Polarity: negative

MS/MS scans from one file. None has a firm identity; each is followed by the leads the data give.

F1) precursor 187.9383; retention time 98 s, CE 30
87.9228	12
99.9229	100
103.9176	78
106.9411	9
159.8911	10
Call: Reads as inorganic or metal-containing ion. Confidence 0.80.

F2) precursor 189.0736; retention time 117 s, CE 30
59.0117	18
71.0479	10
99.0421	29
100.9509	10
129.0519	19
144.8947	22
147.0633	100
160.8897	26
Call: Neutral losses: C2H2O to 147.0633, C2H4O2 to 129.0519.

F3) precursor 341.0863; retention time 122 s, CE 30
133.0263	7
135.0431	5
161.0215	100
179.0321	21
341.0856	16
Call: Best ion formula, uncertain: C15H17O9-. The call may need more than this one scan. Some main peaks are unassigned, so the spectrum may be mixed.
